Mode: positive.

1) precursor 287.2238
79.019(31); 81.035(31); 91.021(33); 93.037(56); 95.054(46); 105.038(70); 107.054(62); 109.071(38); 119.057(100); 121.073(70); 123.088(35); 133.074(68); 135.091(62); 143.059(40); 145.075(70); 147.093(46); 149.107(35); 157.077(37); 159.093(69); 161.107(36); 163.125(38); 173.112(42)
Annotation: Fragments with one fitting formula: 161.107 C10H13N2+, 149.107 C9H13N2+. RT 11 s.

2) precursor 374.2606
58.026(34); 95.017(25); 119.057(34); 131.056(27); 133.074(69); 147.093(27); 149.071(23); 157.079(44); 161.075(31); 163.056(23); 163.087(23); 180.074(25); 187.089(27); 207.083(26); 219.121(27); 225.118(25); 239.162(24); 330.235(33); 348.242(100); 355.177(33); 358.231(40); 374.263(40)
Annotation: Fragments with one fitting formula: 149.071 C8H9N2O+. RT 24 s.

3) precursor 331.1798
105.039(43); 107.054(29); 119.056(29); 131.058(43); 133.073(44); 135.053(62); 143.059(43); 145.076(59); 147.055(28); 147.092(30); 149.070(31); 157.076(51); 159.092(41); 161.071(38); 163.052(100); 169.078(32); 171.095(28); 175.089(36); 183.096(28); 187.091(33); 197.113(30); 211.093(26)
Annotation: Fragments with one fitting formula: 157.076 C10H9N2+, 145.076 C9H9N2+. RT 41 s.

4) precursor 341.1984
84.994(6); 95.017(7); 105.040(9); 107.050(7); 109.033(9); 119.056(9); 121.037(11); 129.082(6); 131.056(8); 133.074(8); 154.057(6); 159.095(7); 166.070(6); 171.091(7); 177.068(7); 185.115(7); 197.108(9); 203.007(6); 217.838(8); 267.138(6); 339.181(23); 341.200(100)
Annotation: Fragments with one fitting formula: 171.091 C11H11N2+. RT 49 s.

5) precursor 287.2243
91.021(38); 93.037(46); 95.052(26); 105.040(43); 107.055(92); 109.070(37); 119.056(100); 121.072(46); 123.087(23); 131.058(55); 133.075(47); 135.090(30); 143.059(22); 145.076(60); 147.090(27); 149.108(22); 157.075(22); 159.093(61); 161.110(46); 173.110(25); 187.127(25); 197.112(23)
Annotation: Fragments with one fitting formula: 149.108 C9H13N2+, 145.076 C9H9N2+. RT 55 s.

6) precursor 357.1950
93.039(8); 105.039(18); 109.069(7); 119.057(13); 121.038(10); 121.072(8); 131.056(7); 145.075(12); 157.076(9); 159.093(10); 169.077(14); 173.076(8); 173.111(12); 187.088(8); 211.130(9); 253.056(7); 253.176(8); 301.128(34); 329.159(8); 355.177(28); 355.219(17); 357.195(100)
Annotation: Fragments with one fitting formula: 169.077 C11H9N2+, 157.076 C10H9N2+. RT 66 s.

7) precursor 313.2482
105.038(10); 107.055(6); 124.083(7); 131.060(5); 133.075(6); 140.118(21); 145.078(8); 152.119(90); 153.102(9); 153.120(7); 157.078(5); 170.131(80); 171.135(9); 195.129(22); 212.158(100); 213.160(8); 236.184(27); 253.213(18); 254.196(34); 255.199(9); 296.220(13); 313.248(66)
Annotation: Losses from the precursor: NH3 to 296.220. Fragments with one fitting formula: 153.102 C8H13N2O+. RT 72 s.

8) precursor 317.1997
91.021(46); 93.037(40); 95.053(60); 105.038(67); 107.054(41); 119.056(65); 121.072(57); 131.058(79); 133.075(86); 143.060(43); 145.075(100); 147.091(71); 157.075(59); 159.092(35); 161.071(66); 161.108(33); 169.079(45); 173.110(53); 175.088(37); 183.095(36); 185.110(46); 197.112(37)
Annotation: Fragments with one fitting formula: 161.108 C10H13N2+, 157.075 C10H9N2+, 143.060 C9H7N2+. RT 83 s.

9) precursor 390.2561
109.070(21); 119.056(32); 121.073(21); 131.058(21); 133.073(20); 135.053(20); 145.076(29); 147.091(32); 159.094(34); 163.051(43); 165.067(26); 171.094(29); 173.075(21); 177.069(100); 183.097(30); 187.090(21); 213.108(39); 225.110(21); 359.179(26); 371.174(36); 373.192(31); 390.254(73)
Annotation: Fragments with one fitting formula: 145.076 C9H9N2+. RT 91 s.

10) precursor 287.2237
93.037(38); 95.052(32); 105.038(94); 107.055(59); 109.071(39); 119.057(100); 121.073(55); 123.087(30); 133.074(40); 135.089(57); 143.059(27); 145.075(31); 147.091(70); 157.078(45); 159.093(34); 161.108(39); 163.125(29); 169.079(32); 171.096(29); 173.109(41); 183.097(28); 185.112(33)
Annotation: No confident match or formula. RT 92 s.

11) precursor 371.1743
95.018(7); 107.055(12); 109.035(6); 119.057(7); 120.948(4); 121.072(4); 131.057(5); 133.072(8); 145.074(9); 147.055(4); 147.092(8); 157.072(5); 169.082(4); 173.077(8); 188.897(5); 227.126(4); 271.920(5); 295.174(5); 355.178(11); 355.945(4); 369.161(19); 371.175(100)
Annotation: No annotation. RT 97 s.

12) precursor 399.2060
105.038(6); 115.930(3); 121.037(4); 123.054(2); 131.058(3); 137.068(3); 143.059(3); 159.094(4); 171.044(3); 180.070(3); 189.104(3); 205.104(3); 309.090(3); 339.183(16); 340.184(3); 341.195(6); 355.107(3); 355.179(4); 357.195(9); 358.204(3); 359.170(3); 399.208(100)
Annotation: Losses from the precursor: C2H2O to 357.195, C2H4O2 to 339.183. RT 99 s.

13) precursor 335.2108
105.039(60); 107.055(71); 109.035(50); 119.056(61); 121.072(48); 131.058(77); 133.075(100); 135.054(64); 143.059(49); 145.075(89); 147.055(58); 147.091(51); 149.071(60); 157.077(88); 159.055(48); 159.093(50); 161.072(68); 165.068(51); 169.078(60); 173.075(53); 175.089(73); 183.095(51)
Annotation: No annotation. RT 110 s.

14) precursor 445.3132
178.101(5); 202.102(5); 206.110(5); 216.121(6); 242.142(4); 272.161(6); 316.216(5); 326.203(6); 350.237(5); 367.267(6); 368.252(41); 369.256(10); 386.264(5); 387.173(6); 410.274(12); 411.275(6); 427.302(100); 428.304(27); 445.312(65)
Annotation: Losses from the precursor: H2O to 427.302, H2O + NH3 to 410.274. RT 136 s.

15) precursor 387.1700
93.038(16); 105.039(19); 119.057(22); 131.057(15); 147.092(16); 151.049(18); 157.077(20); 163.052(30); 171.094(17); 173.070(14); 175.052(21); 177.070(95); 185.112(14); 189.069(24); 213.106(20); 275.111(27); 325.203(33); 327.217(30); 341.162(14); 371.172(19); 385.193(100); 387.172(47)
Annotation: Unassigned. RT 143 s.

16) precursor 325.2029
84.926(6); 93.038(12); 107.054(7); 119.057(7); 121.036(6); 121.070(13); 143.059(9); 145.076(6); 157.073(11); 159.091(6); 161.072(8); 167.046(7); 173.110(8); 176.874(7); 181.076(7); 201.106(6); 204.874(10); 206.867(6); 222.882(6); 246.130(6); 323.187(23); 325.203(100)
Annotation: Fragments with one fitting formula: 145.076 C9H9N2+. RT 154 s.

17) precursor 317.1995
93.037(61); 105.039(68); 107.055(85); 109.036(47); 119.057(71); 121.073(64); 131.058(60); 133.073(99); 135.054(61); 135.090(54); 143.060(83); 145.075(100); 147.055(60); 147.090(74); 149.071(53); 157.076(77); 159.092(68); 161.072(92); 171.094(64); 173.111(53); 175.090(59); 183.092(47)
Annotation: Fragments with one fitting formula: 157.076 C10H9N2+, 143.060 C9H7N2+. RT 156 s.

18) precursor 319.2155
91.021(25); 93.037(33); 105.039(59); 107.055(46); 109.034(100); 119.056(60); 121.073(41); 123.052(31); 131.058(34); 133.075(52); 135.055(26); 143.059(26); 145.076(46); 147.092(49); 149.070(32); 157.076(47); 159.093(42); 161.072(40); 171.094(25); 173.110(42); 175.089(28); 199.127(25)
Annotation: Fragments with one fitting formula: 157.076 C10H9N2+, 145.076 C9H9N2+. RT 161 s.

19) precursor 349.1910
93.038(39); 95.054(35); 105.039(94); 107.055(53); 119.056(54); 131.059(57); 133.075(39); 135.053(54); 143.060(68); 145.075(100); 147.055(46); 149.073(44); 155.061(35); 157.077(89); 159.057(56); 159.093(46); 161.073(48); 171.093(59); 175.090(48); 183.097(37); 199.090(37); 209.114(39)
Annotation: Fragments with one fitting formula: 145.075 C9H9N2+, 143.060 C9H7N2+. RT 166 s.

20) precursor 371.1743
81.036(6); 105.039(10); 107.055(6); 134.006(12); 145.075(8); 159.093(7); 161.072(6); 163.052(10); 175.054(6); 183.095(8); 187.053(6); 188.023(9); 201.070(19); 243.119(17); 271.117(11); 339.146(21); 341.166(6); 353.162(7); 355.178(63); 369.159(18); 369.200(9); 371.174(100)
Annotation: Losses from the precursor: H2O to 353.162. RT 188 s.

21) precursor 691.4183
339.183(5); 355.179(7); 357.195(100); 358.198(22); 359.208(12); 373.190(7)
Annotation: Ranked ion formulas (unconfirmed): C37H59N2O10+, score 0.20. RT 195 s.

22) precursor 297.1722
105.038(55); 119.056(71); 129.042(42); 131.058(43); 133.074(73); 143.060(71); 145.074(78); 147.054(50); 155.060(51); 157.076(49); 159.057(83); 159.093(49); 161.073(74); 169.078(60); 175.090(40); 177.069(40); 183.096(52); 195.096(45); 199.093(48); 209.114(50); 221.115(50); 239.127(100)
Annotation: Fragments with one fitting formula: 157.076 C10H9N2+, 143.060 C9H7N2+. RT 211 s.

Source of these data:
Organism or sample type: Sarcophyton glaucum
Acquired on: maXis
Sample: extract: dichloromethane-methanol (1:1); method: C18 reverse phase, ESI positive, maXis; material: soft coral, dried; setting: marine, 5-30 m depth
Dataset: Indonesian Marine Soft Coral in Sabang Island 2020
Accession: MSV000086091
